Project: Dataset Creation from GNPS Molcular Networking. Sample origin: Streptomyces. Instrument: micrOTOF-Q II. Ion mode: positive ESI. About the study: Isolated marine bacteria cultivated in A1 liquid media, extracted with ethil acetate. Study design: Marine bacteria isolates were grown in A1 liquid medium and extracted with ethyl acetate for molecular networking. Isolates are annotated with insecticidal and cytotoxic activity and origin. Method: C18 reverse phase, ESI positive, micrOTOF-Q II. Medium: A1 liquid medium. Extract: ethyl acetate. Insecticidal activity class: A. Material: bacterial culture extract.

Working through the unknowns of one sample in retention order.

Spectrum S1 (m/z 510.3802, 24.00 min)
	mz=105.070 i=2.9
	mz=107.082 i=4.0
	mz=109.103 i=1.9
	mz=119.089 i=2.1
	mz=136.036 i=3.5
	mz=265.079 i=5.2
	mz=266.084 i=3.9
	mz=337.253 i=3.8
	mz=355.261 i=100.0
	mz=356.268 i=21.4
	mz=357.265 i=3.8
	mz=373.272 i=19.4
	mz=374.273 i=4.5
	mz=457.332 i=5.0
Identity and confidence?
C29H52NO6+; most likely C29H48O6 as [M+NH4]+. No structure assigned. Some main peaks are unassigned, so the spectrum may be mixed.

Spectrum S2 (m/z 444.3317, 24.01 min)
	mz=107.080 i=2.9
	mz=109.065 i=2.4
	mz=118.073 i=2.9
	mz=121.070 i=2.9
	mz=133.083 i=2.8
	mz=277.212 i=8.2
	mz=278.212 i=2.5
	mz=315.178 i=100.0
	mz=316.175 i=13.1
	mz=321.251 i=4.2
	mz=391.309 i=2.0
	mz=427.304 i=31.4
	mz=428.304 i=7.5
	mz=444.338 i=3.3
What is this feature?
Likely CC(C)(C)CC(C)(C)c1ccc(OCCOCCOCCOCCOCCO)cc1 (C24H42O6, [M+NH4]+). Confidence 0.71.
Assigned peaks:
  m/z 315.178 C16H27O6+ from *c1ccc(OCCOCCOCCOCCOCCO)cc1
  m/z 316.175 C15H26NO6+ (loss of C9H20)
  m/z 427.304 C24H43O6+ (loss of NH3)
Possible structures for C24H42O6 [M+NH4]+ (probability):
  CC(C)(C)CC(C)(C)c1ccc(OCCOCCOCCOCCOCCO)cc1: 71%
  not listed: 29%

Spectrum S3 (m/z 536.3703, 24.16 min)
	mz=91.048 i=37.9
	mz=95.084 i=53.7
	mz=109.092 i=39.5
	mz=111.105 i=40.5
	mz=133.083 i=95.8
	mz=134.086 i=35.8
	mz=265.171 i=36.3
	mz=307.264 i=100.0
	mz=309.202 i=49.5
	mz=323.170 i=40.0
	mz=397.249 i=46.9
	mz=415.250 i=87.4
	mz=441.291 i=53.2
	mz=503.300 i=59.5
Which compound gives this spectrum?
Ion formula probably C27H55NO7P+. A better scan would help confirm this.

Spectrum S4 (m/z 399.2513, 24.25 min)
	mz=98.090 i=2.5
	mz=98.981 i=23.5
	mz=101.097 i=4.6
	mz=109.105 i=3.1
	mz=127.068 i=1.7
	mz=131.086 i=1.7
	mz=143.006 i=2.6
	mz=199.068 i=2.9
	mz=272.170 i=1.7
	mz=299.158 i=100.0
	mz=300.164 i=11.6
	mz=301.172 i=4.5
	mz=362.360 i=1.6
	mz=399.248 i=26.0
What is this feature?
[M+H]+ of C18H39O7P; probably Tri(butoxyethyl)phosphate, CCCCOCCOP(=O)(OCCOCCCC)OCCOCCCC or a near isomer. Confidence 0.89.
Assigned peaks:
  m/z 101.097 C6H13O+
  m/z 299.158 C12H28O6P+ (loss of C6H12O)
  m/z 399.248 C18H40O7P+ (precursor)
Possible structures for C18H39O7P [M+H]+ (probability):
  Tri(butoxyethyl)phosphate, CCCCOCCOP(=O)(OCCOCCCC)OCCOCCCC: 54%
  tris[1-(2-methylpropoxy)ethyl] phosphate, CC(C)COC(C)OP(=O)(OC(C)OCC(C)C)OC(C)OCC(C)C: 14%
  not listed: 32%

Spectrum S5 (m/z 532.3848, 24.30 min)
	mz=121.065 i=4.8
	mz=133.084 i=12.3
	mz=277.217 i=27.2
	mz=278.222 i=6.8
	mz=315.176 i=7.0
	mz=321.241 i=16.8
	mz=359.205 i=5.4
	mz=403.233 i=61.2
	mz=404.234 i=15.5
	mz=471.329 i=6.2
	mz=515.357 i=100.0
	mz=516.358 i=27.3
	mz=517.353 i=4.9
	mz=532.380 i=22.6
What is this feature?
[M+NH4]+ of C28H50O8; a weak lead is CC(C)(C)CC(C)(C)c1ccc(OCCOCCOCCOCCOCCOCCOCCO)cc1 or something close to it. Class: Benzene and substituted derivatives. Confidence 0.52.
Assigned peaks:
  m/z 121.065 C8H9O+
  m/z 277.217 C18H29O2+
  m/z 315.176 C16H27O6+
  m/z 359.205 C18H31O7+ (loss of C10H23NO)
  m/z 403.233 C20H35O8+ (loss of C8H19N)
  m/z 471.329 C26H47O7+ (loss of C2H7NO)
  m/z 515.357 C28H51O8+ (loss of NH3)
  m/z 532.380 C28H54NO8+ (precursor)
Possible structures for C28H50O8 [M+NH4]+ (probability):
  CC(C)(C)CC(C)(C)c1ccc(OCCOCCOCCOCCOCCOCCOCCO)cc1: 37%
  CCCCCC(C)(C)c1ccc(OCCOCCOCCOCCOCCOCCOCCO)cc1: 3%
  not listed: 60%

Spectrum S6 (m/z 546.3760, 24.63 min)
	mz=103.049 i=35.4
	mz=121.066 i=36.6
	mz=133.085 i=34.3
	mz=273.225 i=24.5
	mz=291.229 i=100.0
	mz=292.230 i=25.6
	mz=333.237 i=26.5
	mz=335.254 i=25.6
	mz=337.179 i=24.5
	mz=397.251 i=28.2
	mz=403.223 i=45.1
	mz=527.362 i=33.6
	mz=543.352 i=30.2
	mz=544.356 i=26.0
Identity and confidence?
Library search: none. Candidate ion formulas, none certain: C31H52N3O3S+ 0.20.

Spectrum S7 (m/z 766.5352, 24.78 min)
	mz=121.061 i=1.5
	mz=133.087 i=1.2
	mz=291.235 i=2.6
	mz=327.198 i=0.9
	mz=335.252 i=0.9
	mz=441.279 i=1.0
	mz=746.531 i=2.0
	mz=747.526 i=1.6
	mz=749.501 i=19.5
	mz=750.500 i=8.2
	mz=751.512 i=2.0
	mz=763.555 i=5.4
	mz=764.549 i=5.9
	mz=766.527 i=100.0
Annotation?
Ion formula probably C39H76NO13+. Confidence 0.82.
Assigned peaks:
  m/z 133.087 C6H13O3+
  m/z 327.198 C14H31O8+
  m/z 749.501 C39H73O13+ (loss of NH3)
  m/z 750.500 C38H72NO13+ (loss of CH4)
  m/z 766.527 C39H76NO13+ (precursor)

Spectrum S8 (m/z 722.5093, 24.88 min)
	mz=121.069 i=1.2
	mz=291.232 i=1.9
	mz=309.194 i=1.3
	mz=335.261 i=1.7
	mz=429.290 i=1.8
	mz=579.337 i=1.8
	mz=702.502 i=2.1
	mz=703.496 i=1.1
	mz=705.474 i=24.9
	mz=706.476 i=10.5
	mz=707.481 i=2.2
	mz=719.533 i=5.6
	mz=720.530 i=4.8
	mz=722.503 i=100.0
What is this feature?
Ion formula probably C37H72NO12+. Confidence 0.80.
Assigned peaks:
  m/z 291.232 C19H31O2+
  m/z 579.337 C28H51O12+ (loss of C9H21N)
  m/z 705.474 C37H69O12+ (loss of NH3)
  m/z 722.503 C37H72NO12+ (precursor)

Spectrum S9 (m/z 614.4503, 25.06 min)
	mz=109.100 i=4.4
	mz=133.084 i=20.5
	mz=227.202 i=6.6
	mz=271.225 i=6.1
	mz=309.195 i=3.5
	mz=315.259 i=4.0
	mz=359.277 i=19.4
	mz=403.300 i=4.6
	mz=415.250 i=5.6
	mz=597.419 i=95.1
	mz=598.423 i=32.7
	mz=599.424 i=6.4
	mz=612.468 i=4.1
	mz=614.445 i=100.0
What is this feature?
Ion formula probably C30H64NO11+. This spectrum alone may not be enough to confirm it. Confidence 0.52.
Assigned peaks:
  m/z 109.100 C8H13+
  m/z 133.084 C6H13O3+
  m/z 227.202 C14H27O2+
  m/z 271.225 C16H31O3+
  m/z 415.250 C18H39O10+ (loss of C12H25NO)
  m/z 597.419 C30H61O11+ (loss of NH3)
  m/z 614.445 C30H64NO11+ (precursor)
Possible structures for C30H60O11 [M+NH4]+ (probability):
  CCCCCCCCCCCC(=O)OCCOCCOCCOCCOCCOCCOCCOCCOCCO: 29%
  not listed: 71%

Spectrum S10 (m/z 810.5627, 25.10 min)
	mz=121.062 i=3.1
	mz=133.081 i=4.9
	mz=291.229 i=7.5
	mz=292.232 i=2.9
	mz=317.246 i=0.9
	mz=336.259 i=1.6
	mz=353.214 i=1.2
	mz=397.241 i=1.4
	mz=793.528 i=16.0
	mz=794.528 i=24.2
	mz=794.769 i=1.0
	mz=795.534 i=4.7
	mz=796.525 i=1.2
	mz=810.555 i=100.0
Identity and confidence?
Ion formula probably C41H80NO14+. Confidence 0.89.
Assigned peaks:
  m/z 291.229 C19H31O2+
  m/z 353.214 C16H33O8+
  m/z 397.241 C18H37O9+
  m/z 793.528 C41H77O14+ (loss of NH3)
  m/z 794.528 C40H76NO14+ (loss of CH4)
  m/z 810.555 C41H80NO14+ (precursor)

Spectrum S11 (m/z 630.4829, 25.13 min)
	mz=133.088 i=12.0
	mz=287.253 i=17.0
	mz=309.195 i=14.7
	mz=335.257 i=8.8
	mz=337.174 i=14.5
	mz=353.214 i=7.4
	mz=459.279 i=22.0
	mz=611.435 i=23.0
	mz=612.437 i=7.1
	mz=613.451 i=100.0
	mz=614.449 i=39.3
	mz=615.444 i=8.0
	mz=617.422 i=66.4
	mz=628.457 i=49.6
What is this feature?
Ion formula probably C31H68NO11+. Confidence 0.74.
Assigned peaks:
  m/z 335.257 C21H35O3+
  m/z 459.279 C20H43O11+ (loss of C11H25N)
  m/z 613.451 C31H65O11+ (loss of NH3)
  m/z 614.449 C30H64NO11+ (loss of CH4)

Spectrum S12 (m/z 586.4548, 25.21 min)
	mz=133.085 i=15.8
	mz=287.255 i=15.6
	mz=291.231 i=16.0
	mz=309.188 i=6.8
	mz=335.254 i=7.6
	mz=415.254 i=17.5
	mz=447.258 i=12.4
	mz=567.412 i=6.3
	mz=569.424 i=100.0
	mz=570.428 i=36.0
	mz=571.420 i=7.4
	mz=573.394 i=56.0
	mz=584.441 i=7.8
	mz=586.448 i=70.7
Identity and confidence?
C29H64NO10+; most likely C29H60O10 as [M+NH4]+. No structure assigned. Class: Organooxygen compounds. Confidence 0.81.
Assigned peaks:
  m/z 133.085 C6H13O3+
  m/z 287.255 C17H35O3+
  m/z 291.231 C19H31O2+
  m/z 309.188 C14H29O7+
  m/z 415.254 C18H39O10+ (loss of C11H25N)
  m/z 569.424 C29H61O10+ (loss of NH3)
Possible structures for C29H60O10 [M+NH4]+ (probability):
  CCCCCCCCCCCOCCOCCOCCOCCOCCOCCOCCOCCOCCO: 49%
  not listed: 51%

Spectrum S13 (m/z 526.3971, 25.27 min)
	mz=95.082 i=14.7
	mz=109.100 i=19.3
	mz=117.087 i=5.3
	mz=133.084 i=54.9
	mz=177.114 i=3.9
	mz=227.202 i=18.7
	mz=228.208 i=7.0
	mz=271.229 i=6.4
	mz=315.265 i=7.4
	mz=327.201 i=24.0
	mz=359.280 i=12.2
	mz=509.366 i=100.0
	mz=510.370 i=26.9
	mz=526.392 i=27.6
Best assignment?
Ion formula probably C26H56NO9+. This spectrum alone may not be enough to confirm it. Confidence 0.62.
Assigned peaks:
  m/z 109.100 C8H13+
  m/z 133.084 C6H13O3+
  m/z 227.202 C14H27O2+
  m/z 327.201 C14H31O8+ (loss of C12H25NO)
  m/z 509.366 C26H53O9+ (loss of NH3)
  m/z 526.392 C26H56NO9+ (precursor)
Possible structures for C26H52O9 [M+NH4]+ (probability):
  CCCCCCCCCCCCOCCOCCOCCOCCOCCOCCOCC(=O)O: 9%
  CCCCCCCCOCCOCCOCCOCCOCCOCCOCC(=O)OC(C)(C)C: 3%
  not listed: 88%

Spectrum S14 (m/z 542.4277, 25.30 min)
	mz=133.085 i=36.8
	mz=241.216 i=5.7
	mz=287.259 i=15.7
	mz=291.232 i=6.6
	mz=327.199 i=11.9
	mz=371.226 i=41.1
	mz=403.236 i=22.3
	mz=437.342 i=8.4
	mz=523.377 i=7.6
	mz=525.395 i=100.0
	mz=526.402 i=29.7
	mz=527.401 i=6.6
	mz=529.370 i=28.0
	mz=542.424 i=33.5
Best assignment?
C27H60NO9+; most likely C27H56O9 as [M+NH4]+. No structure assigned. Confidence 0.72.
Assigned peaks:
  m/z 133.085 C6H13O3+
  m/z 241.216 C15H29O2+
  m/z 291.232 C19H31O2+
  m/z 327.199 C14H31O8+
  m/z 371.226 C16H35O9+ (loss of C11H25N)
  m/z 437.342 C23H49O7+ (loss of C4H11NO2)
  m/z 525.395 C27H57O9+ (loss of NH3)
  m/z 542.424 C27H60NO9+ (precursor)
Possible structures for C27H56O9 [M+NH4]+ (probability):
  CCCCCCCCCCCOCCOCCOCCOCCOCCOCCOCCOCCO: 49%
  not listed: 51%

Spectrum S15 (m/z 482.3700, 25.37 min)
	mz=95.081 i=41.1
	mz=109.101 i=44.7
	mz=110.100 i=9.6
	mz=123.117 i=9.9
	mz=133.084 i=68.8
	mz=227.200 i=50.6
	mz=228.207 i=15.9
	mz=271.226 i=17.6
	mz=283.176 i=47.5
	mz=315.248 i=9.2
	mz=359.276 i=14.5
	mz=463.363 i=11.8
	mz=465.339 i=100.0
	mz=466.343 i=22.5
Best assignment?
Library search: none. Formula: undetermined. Mass differences fit NH3 to 465.339. Low-mass fragments fit 123.117 C9H15+.

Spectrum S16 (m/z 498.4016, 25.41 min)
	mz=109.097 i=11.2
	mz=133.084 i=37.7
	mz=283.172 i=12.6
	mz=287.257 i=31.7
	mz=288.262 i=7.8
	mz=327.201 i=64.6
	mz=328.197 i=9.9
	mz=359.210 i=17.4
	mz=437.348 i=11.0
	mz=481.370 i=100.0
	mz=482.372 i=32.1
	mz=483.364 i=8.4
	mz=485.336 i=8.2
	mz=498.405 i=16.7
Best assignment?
C25H56NO8+; most likely C25H52O8 as [M+NH4]+. No structure assigned. Confidence 0.72.
Assigned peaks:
  m/z 133.084 C6H13O3+
  m/z 283.172 C12H27O7+
  m/z 327.201 C14H31O8+ (loss of C11H25N)
  m/z 328.197 C13H30NO8+ (loss of C12H26)
  m/z 437.348 C23H49O7+ (loss of C2H7NO)
  m/z 481.370 C25H53O8+ (loss of NH3)
Possible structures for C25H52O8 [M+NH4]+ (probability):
  CCCCCCCCCCCOCCOCCOCCOCCOCCOCCOCCO: 49%
  not listed: 51%

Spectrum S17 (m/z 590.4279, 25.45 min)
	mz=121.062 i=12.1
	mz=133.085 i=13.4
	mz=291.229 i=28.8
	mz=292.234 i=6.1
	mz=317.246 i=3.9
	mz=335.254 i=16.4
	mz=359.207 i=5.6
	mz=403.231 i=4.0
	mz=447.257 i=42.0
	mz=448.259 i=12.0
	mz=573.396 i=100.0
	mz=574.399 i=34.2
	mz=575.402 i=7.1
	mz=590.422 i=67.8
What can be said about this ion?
Ion formula probably C31H60NO9+. Confidence 0.57.
Assigned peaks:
  m/z 121.062 C8H9O+
  m/z 291.229 C19H31O2+
  m/z 359.207 C18H31O7+
  m/z 447.257 C22H39O9+ (loss of C9H21N)
  m/z 573.396 C31H57O9+ (loss of NH3)
  m/z 590.422 C31H60NO9+ (precursor)
Possible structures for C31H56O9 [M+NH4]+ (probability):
  CCCCCCCCCc1ccc(OCCOCCOCCOCCOCCOCCOCCOCCO)cc1: 13%
  CCCCCCC(C)(C)c1ccc(OCCOCCOCCOCCOCCOCCOCCOCCO)cc1: 7%
  not listed: 80%

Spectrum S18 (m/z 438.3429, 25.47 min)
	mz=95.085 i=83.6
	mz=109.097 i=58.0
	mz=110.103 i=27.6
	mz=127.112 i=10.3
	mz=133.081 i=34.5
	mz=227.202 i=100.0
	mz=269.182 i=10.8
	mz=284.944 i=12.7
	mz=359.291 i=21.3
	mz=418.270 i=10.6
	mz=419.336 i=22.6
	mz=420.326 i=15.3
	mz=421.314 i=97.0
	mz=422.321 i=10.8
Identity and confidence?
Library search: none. Formula: undetermined. Mass differences fit NH3 to 421.314, H2O to 420.326. Low-mass fragments fit 95.085 C7H11+.

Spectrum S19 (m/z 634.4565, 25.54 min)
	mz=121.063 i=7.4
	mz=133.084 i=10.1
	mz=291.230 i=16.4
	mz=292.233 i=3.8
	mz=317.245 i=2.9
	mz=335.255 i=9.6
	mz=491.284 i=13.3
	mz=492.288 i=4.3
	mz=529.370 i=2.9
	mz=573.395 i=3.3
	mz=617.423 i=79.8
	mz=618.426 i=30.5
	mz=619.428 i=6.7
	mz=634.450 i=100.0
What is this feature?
Tentatively Nonoxynol-9, CCCCCCCCCc1ccc(OCCOCCOCCOCCOCCOCCOCCOCCOCCO)cc1 (C33H60O10, [M+NH4]+). Confidence 0.53.
Assigned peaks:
  m/z 121.063 C8H9O+
  m/z 133.084 C6H13O3+
  m/z 291.230 C19H31O2+
  m/z 335.255 C21H35O3+
  m/z 491.284 C24H43O10+ (loss of C9H21N)
  m/z 573.395 C31H57O9+ (loss of C2H7NO)
  m/z 617.423 C33H61O10+ (loss of NH3)
  m/z 634.450 C33H64NO10+ (precursor)
Possible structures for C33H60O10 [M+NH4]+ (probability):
  Nonoxynol-9, CCCCCCCCCc1ccc(OCCOCCOCCOCCOCCOCCOCCOCCOCCO)cc1: 53%
  CCC(C)CCC(CC)c1ccc(OCCOCCOCCOCCOCCOCCOCCOCCOCCO)cc1: 8%
  CCC(C)CC(C)(CC)c1ccc(OCCOCCOCCOCCOCCOCCOCCOCCOCCO)cc1: 7%
  CCCCCCC(C)(C)c1ccc(OCCOCCOCCOCCOCCOCCOCCOCCOCCO)cc1: 3%
  not listed: 29%

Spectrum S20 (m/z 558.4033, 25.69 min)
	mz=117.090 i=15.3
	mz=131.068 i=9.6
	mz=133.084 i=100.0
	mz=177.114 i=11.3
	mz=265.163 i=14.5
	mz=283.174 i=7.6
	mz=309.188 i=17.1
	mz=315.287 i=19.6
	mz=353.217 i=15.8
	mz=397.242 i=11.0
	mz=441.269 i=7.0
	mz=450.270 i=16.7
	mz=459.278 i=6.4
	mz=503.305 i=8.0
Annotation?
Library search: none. Candidate ion formulas, none certain: C30H56NO8+ 0.22.

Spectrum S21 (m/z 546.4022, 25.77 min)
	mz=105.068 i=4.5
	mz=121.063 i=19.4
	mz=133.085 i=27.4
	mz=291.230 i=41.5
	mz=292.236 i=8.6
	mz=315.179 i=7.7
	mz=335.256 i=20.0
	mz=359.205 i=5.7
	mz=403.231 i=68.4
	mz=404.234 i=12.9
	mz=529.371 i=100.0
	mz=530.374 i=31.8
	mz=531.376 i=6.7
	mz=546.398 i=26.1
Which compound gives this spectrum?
C29H56NO8+; most likely C29H52O8 as [M+NH4]+. No structure assigned. Confidence 0.89.
Assigned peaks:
  m/z 105.068 C8H9+
  m/z 121.063 C8H9O+
  m/z 291.230 C19H31O2+
  m/z 315.179 C16H27O6+
  m/z 359.205 C18H31O7+ (loss of C11H25NO)
  m/z 403.231 C20H35O8+ (loss of C9H21N)
  m/z 529.371 C29H53O8+ (loss of NH3)
  m/z 546.398 C29H56NO8+ (precursor)
Possible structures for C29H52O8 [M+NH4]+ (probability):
  CCCCCCC(C)(C)c1ccc(OCCOCCOCCOCCOCCOCCOCCO)cc1: 7%
  CCCCCCCCCc1ccc(OCCOCCOCCOCCOCCOCCOCCO)cc1: 5%
  not listed: 88%

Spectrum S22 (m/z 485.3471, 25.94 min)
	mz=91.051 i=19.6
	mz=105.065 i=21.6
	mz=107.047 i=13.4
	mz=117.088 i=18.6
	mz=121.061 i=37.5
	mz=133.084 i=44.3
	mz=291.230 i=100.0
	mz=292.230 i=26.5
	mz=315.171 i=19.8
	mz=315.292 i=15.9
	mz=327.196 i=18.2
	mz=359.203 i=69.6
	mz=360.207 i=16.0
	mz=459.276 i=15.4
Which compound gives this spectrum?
Ion formula probably C27H49O7+. Another ion of the same compound would help confirm this.

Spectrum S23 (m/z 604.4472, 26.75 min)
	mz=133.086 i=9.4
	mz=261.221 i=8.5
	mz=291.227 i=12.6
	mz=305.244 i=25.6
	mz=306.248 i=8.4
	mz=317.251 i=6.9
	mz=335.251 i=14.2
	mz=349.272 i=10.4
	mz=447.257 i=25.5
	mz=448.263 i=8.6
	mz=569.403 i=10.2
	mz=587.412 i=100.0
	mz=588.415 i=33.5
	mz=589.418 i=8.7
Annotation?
C32H62NO9+; most likely C32H58O9 as [M+NH4]+. No structure assigned. Confidence 0.87.
Assigned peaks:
  m/z 261.221 C18H29O+
  m/z 291.227 C19H31O2+
  m/z 305.244 C20H33O2+
  m/z 447.257 C22H39O9+ (loss of C10H23N)
  m/z 569.403 C32H57O8+ (loss of H2O + NH3)
  m/z 587.412 C32H59O9+ (loss of NH3)

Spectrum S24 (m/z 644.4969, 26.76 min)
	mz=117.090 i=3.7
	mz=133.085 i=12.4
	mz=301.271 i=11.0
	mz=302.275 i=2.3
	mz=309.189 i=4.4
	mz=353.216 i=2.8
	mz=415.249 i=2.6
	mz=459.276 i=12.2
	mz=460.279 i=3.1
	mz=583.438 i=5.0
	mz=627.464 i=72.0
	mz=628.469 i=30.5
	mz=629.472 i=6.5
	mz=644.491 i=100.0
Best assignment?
C32H70NO11+; most likely C32H66O11 as [M+NH4]+. No structure assigned. Confidence 0.77.
Assigned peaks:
  m/z 117.090 C6H13O2+
  m/z 133.085 C6H13O3+
  m/z 301.271 C18H37O3+
  m/z 309.189 C14H29O7+
  m/z 459.276 C20H43O11+ (loss of C12H27N)
  m/z 583.438 C30H63O10+ (loss of C2H7NO)
  m/z 627.464 C32H67O11+ (loss of NH3)
  m/z 644.491 C32H70NO11+ (precursor)
Possible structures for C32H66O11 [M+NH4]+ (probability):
  CCCCCCCCCCCCOCCOCCOCCOCCOCCOCCOCCOCCOCCOCCO: 49%
  not listed: 51%

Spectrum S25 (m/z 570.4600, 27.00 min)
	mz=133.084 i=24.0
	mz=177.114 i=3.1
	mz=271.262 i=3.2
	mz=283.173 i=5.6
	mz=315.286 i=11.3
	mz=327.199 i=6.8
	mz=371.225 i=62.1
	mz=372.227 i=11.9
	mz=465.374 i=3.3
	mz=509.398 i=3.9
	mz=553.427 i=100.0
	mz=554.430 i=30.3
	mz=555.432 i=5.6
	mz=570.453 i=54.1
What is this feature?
C29H64NO9+; most likely C29H60O9 as [M+NH4]+. No structure assigned. Class: Organooxygen compounds. Confidence 0.82.
Assigned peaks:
  m/z 133.084 C6H13O3+
  m/z 283.173 C12H27O7+
  m/z 327.199 C14H31O8+
  m/z 371.225 C16H35O9+ (loss of C13H29N)
  m/z 553.427 C29H61O9+ (loss of NH3)
  m/z 570.453 C29H64NO9+ (precursor)
Possible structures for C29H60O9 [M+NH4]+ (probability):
  CCCCCCCCCCCCCOCCOCCOCCOCCOCCOCCOCCOCCO: 24%
  not listed: 76%

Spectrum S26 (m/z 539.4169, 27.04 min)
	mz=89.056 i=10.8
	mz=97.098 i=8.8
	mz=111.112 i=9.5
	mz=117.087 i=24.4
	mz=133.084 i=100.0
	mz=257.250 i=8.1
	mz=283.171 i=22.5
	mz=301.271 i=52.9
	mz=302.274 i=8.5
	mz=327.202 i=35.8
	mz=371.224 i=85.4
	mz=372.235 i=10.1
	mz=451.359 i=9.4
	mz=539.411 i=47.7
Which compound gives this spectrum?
C28H59O9+; most likely C28H58O9 as [M+H]+. No structure assigned. Class: Organooxygen compounds. Confidence 0.89.
Assigned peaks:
  m/z 133.084 C6H13O3+
  m/z 301.271 C18H37O3+
  m/z 327.202 C14H31O8+
  m/z 371.224 C16H35O9+ (loss of C12H24)
  m/z 451.359 C24H51O7+ (loss of C4H8O2)
  m/z 539.411 C28H59O9+ (precursor)
Possible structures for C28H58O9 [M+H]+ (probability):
  Octaethylene glycol monododecyl ether, CCCCCCCCCCCCOCCOCCOCCOCCOCCOCCOCCOCCO: 47%
  CCCCCCCCCCCCC(O)COCCOCCOCCOCCOCCOCCOCCO: 5%
  not listed: 48%

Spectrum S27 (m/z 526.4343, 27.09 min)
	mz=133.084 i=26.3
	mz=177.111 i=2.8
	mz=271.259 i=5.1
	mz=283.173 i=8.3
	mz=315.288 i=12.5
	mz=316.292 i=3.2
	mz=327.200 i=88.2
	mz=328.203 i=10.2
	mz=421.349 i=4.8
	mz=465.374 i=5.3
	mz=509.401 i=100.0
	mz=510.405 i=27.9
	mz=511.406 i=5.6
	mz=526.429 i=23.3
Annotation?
C27H60NO8+; most likely C27H56O8 as [M+NH4]+. No structure assigned. Confidence 0.85.
Assigned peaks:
  m/z 283.173 C12H27O7+
  m/z 327.200 C14H31O8+ (loss of C13H29N)
  m/z 421.349 C23H49O6+ (loss of C4H11NO2)
  m/z 465.374 C25H53O7+ (loss of C2H7NO)
  m/z 509.401 C27H57O8+ (loss of NH3)
  m/z 526.429 C27H60NO8+ (precursor)
Possible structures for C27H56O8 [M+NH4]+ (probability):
  CCCCCCCCCCCCCOCCOCCOCCOCCOCCOCCOCCO: 12%
  CC(C)CCCCCCCCCCOCCOCCOCCOCCOCCOCCOCCO: 8%
  not listed: 80%

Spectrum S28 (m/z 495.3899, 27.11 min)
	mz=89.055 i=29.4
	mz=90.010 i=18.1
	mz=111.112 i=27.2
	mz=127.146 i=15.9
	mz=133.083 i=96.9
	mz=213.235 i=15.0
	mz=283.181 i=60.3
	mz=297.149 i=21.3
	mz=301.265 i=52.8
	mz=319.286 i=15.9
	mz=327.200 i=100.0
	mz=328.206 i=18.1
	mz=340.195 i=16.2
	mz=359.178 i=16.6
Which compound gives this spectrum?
C26H55O8+; most likely C26H54O8 as [M+H]+. No structure assigned. Some main peaks are unassigned, so the spectrum may be mixed.

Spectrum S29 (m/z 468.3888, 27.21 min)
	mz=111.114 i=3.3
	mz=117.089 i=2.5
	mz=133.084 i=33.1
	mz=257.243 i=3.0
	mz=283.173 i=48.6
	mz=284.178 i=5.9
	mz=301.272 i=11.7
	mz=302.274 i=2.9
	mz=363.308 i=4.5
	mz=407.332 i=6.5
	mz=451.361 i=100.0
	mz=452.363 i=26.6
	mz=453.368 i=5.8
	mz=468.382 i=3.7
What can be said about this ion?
[M+NH4]+ of C24H50O7; a weak lead is Hexaethylene glycol monododecyl ether, CCCCCCCCCCCCOCCOCCOCCOCCOCCOCCO or something close to it. Class: Organooxygen compounds. Confidence 0.69.
Assigned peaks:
  m/z 283.173 C12H27O7+ (loss of C12H27N)
  m/z 363.308 C20H43O5+ (loss of C4H11NO2)
  m/z 407.332 C22H47O6+ (loss of C2H7NO)
  m/z 451.361 C24H51O7+ (loss of NH3)
  m/z 468.382 C24H54NO7+ (precursor)
Possible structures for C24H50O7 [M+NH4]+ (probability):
  Hexaethylene glycol monododecyl ether, CCCCCCCCCCCCOCCOCCOCCOCCOCCOCCO: 69%
  not listed: 31%
